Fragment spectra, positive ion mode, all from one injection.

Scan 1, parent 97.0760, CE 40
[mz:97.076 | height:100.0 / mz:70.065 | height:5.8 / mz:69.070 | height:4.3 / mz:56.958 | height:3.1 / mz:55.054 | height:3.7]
Mass differences fit HCN to 70.065. C5H9N2+; most likely C5H8N2 as [M+H]+. No structure assigned. Confidence 0.78. The spectrum may be mixed. tR 10 s.
Possible structures for C5H8N2 [M+H]+ (probability): Pyrrolidine-1-carbonitrile, N#CN1CCCC1 15%; 5-methyl-1,4-diazabicyclo[2.1.1]hex-2-ene, CC1N2C=CN1C2 3%; something else 82%

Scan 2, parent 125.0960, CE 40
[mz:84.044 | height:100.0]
Tentative composition C8H13O+. This ion alone may not settle the call. The spectrum may be mixed. tR 10 s.

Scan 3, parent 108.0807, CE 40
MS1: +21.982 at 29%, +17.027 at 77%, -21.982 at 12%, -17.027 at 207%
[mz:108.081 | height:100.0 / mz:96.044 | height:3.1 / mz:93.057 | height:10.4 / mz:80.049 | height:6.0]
Mass differences fit C2H4 to 80.049. C7H10N+; most likely C7H9N as [M+H]+. No structure assigned. Confidence 0.87. tR 10 s.
Possible structures for C7H9N [M+H]+ (probability): 3-ethylpyridine, CCc1cccnc1 17%; 2-ethylpyridine, CCc1ccccn1 10%; 4-Methylaniline, Cc1ccc(N)cc1 5%; 4-ethylpyridine, CCc1ccncc1 4%; o-Toluidine, Cc1ccccc1N 3%; something else 61%

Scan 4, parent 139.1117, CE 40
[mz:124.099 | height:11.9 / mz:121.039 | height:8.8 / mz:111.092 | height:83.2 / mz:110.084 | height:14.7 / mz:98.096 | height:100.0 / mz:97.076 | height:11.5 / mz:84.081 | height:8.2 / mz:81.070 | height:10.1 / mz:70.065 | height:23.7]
Small ions: 111.092 C6H11N2+, 98.096 C6H12N+, 97.076 C5H9N2+, 84.081 C5H10N+, 81.070 C6H9+, 70.065 C4H8N+. Often a marker: 70.065 (proline immonium); isomers are possible. The spectrum may be mixed. tR 10 s.

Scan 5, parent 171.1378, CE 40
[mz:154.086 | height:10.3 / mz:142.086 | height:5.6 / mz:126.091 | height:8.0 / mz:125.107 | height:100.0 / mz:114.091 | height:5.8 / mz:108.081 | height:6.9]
Tentative composition C10H19O2+. The spectrum may be mixed. tR 10 s.

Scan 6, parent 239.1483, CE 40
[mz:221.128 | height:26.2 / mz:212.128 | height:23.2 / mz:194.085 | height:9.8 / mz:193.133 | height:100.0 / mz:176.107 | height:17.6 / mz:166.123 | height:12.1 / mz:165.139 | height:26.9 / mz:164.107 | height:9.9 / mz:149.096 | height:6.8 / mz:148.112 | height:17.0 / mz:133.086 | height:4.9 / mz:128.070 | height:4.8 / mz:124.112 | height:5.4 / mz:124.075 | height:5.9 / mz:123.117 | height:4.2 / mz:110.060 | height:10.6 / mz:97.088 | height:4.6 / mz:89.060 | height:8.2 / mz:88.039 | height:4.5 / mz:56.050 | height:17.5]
Small ions: 166.123 C10H16NO+, 165.139 C10H17N2+, 164.107 C10H14NO+, 149.096 C10H13O+, 124.075 C7H10NO+, 110.060 C6H8NO+, 89.060 C4H9O2+, 56.050 C3H6N+. The spectrum may be mixed. tR 11 s.

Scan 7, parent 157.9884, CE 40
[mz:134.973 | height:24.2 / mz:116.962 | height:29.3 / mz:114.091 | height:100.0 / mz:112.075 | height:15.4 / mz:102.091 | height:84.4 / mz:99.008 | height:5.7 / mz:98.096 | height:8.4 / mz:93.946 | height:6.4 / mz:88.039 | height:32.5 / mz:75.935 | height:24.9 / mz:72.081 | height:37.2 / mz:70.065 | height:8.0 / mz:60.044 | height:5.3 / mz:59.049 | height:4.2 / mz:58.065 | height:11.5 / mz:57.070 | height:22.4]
Unassigned. The spectrum may be mixed. tR 11 s.

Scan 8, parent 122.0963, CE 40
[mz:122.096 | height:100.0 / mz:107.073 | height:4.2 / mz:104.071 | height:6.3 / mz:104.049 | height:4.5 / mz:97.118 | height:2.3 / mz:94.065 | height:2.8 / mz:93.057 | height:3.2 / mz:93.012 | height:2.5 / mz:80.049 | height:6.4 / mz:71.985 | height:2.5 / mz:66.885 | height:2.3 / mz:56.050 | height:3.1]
Mass differences fit C2H4 to 94.065, C3H6 to 80.049. C8H12N+; most likely C8H11N as [M+H]+. No structure assigned. The spectrum may be mixed. tR 11 s.

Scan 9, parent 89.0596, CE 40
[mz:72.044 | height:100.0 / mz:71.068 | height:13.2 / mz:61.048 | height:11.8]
Tentative composition C4H9O2+. May be an in-source fragment. The spectrum may be mixed. tR 11 s.

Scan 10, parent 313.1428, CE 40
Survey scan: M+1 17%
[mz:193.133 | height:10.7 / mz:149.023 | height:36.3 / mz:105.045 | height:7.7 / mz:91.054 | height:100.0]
[M+H]+ of C19H20O4; probably Benzyl butyl phthalate, CCCCOC(=O)c1ccccc1C(=O)OCc1ccccc1 or a near isomer. Confidence 0.85. tR 13 s.
Possible structures for C19H20O4 [M+H]+ (probability): Benzyl butyl phthalate, CCCCOC(=O)c1ccccc1C(=O)OCc1ccccc1 85%; something else 15%

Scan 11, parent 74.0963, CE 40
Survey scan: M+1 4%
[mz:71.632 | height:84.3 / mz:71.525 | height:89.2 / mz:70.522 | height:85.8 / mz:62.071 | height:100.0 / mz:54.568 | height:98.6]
Composition C4H12N+; not identified further. May be an in-source fragment. Some main peaks are unassigned, so the spectrum may be mixed. tR 15 s.

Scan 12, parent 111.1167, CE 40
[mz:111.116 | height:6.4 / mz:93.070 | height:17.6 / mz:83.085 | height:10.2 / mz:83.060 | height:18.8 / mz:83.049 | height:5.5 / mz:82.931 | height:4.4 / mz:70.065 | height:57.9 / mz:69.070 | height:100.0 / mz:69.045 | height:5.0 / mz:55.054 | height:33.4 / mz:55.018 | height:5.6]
Mass differences fit C3H6 to 69.070, C4H8 to 55.054. Small ions: 83.085 C6H11+, 69.070 C5H9+, 55.054 C4H7+. The spectrum may be mixed. tR 15 s.

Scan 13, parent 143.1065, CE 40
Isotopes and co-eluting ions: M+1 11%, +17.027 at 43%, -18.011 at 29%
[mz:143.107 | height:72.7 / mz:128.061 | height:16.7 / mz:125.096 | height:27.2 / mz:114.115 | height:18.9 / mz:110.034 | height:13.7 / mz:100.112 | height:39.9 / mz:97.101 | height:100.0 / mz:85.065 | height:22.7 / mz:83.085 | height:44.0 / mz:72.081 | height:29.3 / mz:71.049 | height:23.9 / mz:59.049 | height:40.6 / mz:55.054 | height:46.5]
Mass differences fit H2O to 125.096, CH2O2 to 97.101, C2H4O2 to 83.085. C8H15O2+; most likely C8H14O2 as [M+H]+. No structure assigned. Confidence 0.70. tR 15 s.

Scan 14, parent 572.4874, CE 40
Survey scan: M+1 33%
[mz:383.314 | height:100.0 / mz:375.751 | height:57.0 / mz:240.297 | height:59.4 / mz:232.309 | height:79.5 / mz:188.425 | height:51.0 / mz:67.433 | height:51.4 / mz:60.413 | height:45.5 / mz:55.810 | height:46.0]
Tentative composition C33H66NO6+. tR 16 s.

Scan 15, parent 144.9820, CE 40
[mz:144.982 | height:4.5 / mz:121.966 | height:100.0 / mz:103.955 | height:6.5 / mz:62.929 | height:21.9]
Likely inorganic or metal-containing ion. Confidence 0.80. tR 16 s.

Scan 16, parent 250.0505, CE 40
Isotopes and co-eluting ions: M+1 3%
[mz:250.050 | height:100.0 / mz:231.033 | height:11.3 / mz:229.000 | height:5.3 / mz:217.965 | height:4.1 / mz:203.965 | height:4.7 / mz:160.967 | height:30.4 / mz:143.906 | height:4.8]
Likely inorganic or metal-containing ion. Confidence 0.65. tR 17 s.

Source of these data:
Acquired on: Thermo Q Exactive HF-X Orbitrap
Sample: method: data-dependent MS/MS, positive mode; run type: pooled QC; chromatography: HILIC; SeQuant ZIC- pHILIC (150 x 2.1mm,5um); material: Brain
Study: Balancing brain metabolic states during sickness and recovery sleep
